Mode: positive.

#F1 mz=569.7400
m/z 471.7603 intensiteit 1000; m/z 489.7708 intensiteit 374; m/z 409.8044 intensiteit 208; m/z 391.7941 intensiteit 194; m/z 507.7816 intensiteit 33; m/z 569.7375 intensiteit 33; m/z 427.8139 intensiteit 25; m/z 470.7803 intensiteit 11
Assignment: Reads as inorganic or metal-containing ion. Retention time: 26 s.

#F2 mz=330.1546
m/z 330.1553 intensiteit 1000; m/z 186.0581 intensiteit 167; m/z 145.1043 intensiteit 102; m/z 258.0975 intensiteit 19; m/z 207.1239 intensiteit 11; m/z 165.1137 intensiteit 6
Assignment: Ranked ion formulas (unconfirmed): C16H28NO2S2+ (93% of fragment height). If right, neutral C16H27NO2S2, [M+H]+. Under C16H28NO2S2+: fragment formulas: 258.0975 C12H20NOS2+, 207.1239 C10H23S2+, 186.0581 C8H12NO2S+, 145.1043 C8H17S+. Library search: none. Retention time: 55 s.

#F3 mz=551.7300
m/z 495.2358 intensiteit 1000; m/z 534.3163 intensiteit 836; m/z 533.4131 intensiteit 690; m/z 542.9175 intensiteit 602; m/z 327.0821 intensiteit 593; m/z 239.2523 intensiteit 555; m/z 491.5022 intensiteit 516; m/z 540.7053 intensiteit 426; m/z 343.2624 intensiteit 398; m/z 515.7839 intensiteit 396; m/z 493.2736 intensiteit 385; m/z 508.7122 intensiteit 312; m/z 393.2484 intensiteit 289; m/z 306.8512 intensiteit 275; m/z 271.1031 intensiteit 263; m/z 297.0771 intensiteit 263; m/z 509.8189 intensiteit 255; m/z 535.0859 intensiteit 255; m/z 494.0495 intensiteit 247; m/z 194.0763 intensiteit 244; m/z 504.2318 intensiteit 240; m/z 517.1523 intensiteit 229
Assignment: Reads as inorganic or metal-containing ion. A better scan would help confirm this. Retention time: 46 s.

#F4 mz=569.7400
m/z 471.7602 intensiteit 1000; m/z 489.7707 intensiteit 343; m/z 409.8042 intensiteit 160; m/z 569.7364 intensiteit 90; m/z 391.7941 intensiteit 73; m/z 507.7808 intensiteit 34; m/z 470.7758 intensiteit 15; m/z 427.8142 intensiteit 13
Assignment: Reads as inorganic or metal-containing ion. Retention time: 49 s.

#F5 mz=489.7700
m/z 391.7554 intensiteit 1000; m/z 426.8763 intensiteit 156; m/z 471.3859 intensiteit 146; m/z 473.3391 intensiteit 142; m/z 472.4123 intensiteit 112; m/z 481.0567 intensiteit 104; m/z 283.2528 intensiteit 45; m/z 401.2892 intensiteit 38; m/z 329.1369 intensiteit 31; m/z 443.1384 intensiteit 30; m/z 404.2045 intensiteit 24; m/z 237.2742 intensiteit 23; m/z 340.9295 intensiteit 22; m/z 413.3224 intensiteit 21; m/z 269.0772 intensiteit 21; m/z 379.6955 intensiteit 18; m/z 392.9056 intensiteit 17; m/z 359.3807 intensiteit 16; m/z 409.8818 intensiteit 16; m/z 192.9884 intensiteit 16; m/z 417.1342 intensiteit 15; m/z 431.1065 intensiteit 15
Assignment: Reads as inorganic or metal-containing ion. A better scan would help confirm this. Retention time: 42 s.

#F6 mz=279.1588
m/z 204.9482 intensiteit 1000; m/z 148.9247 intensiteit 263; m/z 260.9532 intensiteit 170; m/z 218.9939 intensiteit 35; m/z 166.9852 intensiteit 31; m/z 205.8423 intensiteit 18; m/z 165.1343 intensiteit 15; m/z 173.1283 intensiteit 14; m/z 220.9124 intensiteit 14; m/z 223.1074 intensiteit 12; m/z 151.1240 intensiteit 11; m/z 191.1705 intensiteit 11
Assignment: Tentative composition C16H23O4+. A better scan would help confirm this. Much of the strong signal is not assigned to this ion. Retention time: 43 s.

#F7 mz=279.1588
m/z 149.0230 intensiteit 1000 C8H5O3+ (C8H18O lost); m/z 260.8614 intensiteit 414; m/z 180.9035 intensiteit 361; m/z 279.1560 intensiteit 175 C16H23O4+ (precursor); m/z 137.0956 intensiteit 71 C9H13O+ (C7H10O3 lost); m/z 201.0452 intensiteit 70; m/z 180.9318 intensiteit 50; m/z 186.0645 intensiteit 47; m/z 143.0567 intensiteit 41; m/z 267.1517 intensiteit 40
Assignment: Likely formula C16H22O4 ([M+H]+, ion C16H23O4+). Likely class: Benzene and substituted derivatives. Retention time: 42 s.
Possible structures for C16H22O4 [M+H]+ (probability): Dibutyl phthalate, CCCCOC(=O)c1ccccc1C(=O)OCCCC 0.30 | MEHP, CCCCC(CC)COC(=O)c1ccccc1C(=O)O 0.11 | Diisobutyl phthalate, CC(C)COC(=O)c1ccccc1C(=O)OCC(C)C 0.10 | Octyl hydrogen phthalate, CCCCCCCCOC(=O)c1ccccc1C(=O)O 0.06 | something else 0.43

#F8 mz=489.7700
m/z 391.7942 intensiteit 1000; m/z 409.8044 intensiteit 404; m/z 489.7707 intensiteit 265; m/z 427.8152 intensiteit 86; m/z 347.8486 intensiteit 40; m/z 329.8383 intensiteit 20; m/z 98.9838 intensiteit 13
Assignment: Reads as inorganic or metal-containing ion. Retention time: 29 s.

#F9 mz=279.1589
m/z 149.0231 intensiteit 1000 C8H5O3+ (C8H18O lost); m/z 260.8613 intensiteit 466; m/z 279.1569 intensiteit 227 C16H23O4+ (precursor); m/z 180.9041 intensiteit 224; m/z 137.0958 intensiteit 63 C9H13O+ (C7H10O3 lost); m/z 158.9214 intensiteit 60; m/z 171.2114 intensiteit 38; m/z 218.9336 intensiteit 38; m/z 113.9495 intensiteit 35; m/z 272.0255 intensiteit 35; m/z 221.7472 intensiteit 33; m/z 122.0629 intensiteit 33; m/z 104.9009 intensiteit 33; m/z 258.9137 intensiteit 32; m/z 197.0389 intensiteit 32
Assignment: Likely formula C16H22O4 ([M+H]+, ion C16H23O4+). Likely class: Benzene and substituted derivatives. A better scan would help confirm this. Retention time: 63 s.
Possible structures for C16H22O4 [M+H]+ (probability): Dibutyl phthalate, CCCCOC(=O)c1ccccc1C(=O)OCCCC 0.30 | Diisobutyl phthalate, CC(C)COC(=O)c1ccccc1C(=O)OCC(C)C 0.07 | MEHP, CCCCC(CC)COC(=O)c1ccccc1C(=O)O 0.04 | Octyl hydrogen phthalate, CCCCCCCCOC(=O)c1ccccc1C(=O)O 0.04 | something else 0.55

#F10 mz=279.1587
m/z 149.0231 intensiteit 1000 C8H5O3+ (C8H18O lost); m/z 260.8609 intensiteit 411; m/z 180.9041 intensiteit 307; m/z 137.0974 intensiteit 67; m/z 201.0460 intensiteit 66; m/z 109.1011 intensiteit 65 C8H13+ (C8H10O4 lost); m/z 123.1176 intensiteit 45 C9H15+ (C7H8O4 lost); m/z 209.9153 intensiteit 41; m/z 96.0440 intensiteit 40; m/z 149.0969 intensiteit 38; m/z 259.7567 intensiteit 38; m/z 194.0545 intensiteit 34
Assignment: Likely formula C16H22O4 ([M+H]+, ion C16H23O4+). Likely class: Benzene and substituted derivatives. Retention time: 30 s.
Possible structures for C16H22O4 [M+H]+ (probability): Dibutyl phthalate, CCCCOC(=O)c1ccccc1C(=O)OCCCC 0.30 | MEHP, CCCCC(CC)COC(=O)c1ccccc1C(=O)O 0.11 | Diisobutyl phthalate, CC(C)COC(=O)c1ccccc1C(=O)OCC(C)C 0.10 | Octyl hydrogen phthalate, CCCCCCCCOC(=O)c1ccccc1C(=O)O 0.06 | something else 0.43

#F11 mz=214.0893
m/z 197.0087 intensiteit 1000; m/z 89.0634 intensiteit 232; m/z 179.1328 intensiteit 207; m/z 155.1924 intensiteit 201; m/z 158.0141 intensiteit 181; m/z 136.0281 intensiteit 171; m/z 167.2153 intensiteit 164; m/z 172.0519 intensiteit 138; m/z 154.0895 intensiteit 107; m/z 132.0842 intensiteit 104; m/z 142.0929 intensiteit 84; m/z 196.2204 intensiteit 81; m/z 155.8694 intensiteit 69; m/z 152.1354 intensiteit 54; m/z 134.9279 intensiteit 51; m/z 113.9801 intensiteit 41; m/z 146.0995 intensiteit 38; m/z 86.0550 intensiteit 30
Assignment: Tentative composition C10H16NO2S+. A better scan would help confirm this. Much of the strong signal is not assigned to this ion. Retention time: 34 s.

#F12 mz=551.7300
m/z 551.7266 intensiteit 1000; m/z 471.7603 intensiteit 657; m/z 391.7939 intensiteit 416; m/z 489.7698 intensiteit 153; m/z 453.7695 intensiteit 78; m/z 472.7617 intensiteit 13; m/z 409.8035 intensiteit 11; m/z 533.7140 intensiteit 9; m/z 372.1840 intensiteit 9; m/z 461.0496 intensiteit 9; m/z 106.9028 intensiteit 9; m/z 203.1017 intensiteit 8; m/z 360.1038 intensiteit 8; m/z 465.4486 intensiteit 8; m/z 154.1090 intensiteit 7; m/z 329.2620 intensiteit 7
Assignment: Reads as inorganic or metal-containing ion. Retention time: 56 s.

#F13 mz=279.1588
m/z 149.0231 intensiteit 1000 C8H5O3+ (C8H18O lost); m/z 260.8614 intensiteit 496; m/z 180.9041 intensiteit 296; m/z 158.9222 intensiteit 74; m/z 229.9244 intensiteit 56; m/z 201.0439 intensiteit 55; m/z 200.9319 intensiteit 48; m/z 95.0851 intensiteit 45 C7H11+ (C9H12O4 lost); m/z 246.0534 intensiteit 43; m/z 123.0810 intensiteit 40 C8H11O+ (C8H12O3 lost); m/z 146.1205 intensiteit 37; m/z 165.8127 intensiteit 37; m/z 245.7919 intensiteit 36; m/z 156.1250 intensiteit 36; m/z 173.0660 intensiteit 33; m/z 140.8985 intensiteit 32; m/z 192.9360 intensiteit 31
Assignment: Likely formula C16H22O4 ([M+H]+, ion C16H23O4+). Likely class: Benzene and substituted derivatives. A better scan would help confirm this. Retention time: 52 s.
Possible structures for C16H22O4 [M+H]+ (probability): Dibutyl phthalate, CCCCOC(=O)c1ccccc1C(=O)OCCCC 0.29 | Diisobutyl phthalate, CC(C)COC(=O)c1ccccc1C(=O)OCC(C)C 0.09 | MEHP, CCCCC(CC)COC(=O)c1ccccc1C(=O)O 0.06 | Octyl hydrogen phthalate, CCCCCCCCOC(=O)c1ccccc1C(=O)O 0.04 | something else 0.52

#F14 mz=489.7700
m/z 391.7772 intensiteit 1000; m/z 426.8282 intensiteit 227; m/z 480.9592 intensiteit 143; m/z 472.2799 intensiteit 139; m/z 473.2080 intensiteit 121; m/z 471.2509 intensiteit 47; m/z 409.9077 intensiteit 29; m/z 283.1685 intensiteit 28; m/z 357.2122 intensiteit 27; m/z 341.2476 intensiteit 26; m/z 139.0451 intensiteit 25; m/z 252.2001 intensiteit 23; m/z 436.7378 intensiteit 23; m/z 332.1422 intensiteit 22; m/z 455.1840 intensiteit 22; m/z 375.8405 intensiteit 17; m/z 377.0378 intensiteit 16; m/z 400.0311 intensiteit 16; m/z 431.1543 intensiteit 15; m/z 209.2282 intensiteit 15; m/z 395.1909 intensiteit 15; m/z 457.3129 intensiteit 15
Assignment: Reads as inorganic or metal-containing ion. A better scan would help confirm this. Retention time: 30 s.

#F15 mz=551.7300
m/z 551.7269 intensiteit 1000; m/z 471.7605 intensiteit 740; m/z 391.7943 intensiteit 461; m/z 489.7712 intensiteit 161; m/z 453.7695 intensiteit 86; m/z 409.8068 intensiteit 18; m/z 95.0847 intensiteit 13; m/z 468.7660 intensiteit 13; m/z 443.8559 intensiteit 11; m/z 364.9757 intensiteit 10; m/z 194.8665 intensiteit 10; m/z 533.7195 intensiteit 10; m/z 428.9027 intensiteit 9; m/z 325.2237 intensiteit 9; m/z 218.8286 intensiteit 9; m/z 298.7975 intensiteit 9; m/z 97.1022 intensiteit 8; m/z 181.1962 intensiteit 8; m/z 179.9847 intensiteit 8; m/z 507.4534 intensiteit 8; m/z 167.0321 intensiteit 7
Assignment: Reads as inorganic or metal-containing ion. Retention time: 44 s.

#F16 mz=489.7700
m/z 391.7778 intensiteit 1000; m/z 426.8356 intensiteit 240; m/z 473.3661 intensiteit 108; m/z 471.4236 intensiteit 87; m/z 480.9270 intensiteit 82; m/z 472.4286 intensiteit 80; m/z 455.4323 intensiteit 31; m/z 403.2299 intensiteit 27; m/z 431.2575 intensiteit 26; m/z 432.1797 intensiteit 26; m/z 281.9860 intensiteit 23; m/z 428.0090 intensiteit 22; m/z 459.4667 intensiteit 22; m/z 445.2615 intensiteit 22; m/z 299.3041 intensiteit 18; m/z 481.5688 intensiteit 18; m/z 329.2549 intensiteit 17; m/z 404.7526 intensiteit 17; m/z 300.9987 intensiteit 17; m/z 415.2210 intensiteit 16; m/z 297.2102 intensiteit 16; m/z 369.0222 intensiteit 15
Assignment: Reads as inorganic or metal-containing ion. A better scan would help confirm this. Retention time: 55 s.

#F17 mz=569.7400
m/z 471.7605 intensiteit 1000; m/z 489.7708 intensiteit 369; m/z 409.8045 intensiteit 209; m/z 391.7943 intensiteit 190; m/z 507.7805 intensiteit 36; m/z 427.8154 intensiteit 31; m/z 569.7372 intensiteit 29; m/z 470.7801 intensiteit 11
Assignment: Reads as inorganic or metal-containing ion. Retention time: 37 s.

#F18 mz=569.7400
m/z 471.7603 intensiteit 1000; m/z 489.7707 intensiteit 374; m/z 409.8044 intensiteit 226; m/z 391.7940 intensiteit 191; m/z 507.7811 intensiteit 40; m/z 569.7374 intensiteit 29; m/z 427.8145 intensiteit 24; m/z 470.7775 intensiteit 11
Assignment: Reads as inorganic or metal-containing ion. Retention time: 60 s.

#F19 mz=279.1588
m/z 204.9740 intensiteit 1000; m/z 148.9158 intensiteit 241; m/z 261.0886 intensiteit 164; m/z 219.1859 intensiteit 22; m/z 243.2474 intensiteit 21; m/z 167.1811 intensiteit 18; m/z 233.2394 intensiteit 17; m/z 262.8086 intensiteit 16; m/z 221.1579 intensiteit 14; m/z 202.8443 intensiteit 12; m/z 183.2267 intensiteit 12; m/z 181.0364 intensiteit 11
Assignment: Tentative composition C16H23O4+. A better scan would help confirm this. Much of the strong signal is not assigned to this ion. Retention time: 53 s.

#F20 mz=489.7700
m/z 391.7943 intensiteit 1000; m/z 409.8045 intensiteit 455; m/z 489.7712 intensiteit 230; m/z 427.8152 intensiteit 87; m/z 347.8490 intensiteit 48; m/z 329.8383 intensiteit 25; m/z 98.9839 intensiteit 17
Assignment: Reads as inorganic or metal-containing ion. Retention time: 53 s.

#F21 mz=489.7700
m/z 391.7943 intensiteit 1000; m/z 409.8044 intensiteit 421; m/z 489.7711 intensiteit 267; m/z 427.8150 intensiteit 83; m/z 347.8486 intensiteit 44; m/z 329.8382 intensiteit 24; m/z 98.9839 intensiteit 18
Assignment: Reads as inorganic or metal-containing ion. Retention time: 40 s.

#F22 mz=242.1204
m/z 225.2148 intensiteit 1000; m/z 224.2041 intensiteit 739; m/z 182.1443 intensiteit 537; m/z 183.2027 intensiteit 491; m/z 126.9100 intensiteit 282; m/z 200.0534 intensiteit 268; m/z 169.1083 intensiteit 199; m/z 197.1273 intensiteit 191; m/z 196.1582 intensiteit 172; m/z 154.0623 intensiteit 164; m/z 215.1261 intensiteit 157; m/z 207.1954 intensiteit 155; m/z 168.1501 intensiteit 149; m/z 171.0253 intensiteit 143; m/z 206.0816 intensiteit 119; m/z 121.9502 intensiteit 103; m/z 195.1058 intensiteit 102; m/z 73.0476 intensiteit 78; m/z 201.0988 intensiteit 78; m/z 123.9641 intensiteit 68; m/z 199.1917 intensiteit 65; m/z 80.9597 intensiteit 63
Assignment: Tentative composition C12H20NO2S+. A better scan would help confirm this. Much of the strong signal is not assigned to this ion. Retention time: 26 s.

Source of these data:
MS platform: LTQ Velos ETD
Study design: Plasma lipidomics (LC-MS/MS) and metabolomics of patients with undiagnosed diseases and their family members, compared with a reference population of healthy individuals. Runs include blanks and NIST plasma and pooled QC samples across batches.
Method: LC-MS/MS lipidomics, positive mode
Run type: pooled QC
Data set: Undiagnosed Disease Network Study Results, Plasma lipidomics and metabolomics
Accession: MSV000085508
